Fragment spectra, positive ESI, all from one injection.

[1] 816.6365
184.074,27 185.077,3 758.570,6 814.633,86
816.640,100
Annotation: Tentatively the lipid PC 38:2 (C46H88NO8P, [M+H]+). What was isolated is the M+2 isotope of that ion. Estimated probability 0.55. It comes off at 7.8 min.

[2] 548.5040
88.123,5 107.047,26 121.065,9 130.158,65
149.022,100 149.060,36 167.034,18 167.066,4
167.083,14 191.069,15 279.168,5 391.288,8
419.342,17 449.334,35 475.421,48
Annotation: Tentative composition C35H66NO3+. It comes off at 9.7 min.

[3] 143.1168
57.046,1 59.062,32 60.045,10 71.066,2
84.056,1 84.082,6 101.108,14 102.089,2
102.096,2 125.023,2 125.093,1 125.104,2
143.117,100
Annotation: Tentative composition C7H15N2O+. This spectrum alone may not be enough to confirm it. It comes off at 9.6 min.

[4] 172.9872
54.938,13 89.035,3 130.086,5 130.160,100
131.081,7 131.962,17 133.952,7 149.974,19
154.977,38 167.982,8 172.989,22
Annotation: Mass differences fit H2O to 154.977. It comes off at 9.0 min.

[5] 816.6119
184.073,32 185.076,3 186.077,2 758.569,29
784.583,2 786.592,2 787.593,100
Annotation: Tentative composition C45H87NO9P+. It comes off at 6.7 min.

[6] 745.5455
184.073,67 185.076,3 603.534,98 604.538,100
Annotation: Tentative composition C40H78N2O8P+. Estimated probability 0.64. It comes off at 7.1 min.
Assigned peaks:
184.073 C5H15NO4P+

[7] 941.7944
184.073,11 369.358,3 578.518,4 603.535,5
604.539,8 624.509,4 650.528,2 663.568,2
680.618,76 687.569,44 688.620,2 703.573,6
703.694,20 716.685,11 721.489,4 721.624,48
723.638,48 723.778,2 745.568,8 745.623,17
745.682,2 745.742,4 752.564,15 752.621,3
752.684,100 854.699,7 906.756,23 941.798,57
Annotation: Tentative composition C59H106NO7+. What was isolated is the M+1 isotope of that ion. Estimated probability 0.72. It comes off at 9.4 min.

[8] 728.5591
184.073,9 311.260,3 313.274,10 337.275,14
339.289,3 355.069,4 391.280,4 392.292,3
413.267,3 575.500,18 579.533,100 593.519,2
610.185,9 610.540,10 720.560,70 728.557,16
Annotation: Tentative composition C41H79NO7P+. A better scan would help confirm this. Estimated probability 0.70. It comes off at 7.6 min.
Assigned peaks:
184.073 C5H15NO4P+
313.274 C19H37O3+
337.275 C21H37O3+
575.500 C37H67O4+
579.533 C37H71O4+
728.557 precursor

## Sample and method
Sample origin: Homo sapiens
Sample: material: plasma
Title: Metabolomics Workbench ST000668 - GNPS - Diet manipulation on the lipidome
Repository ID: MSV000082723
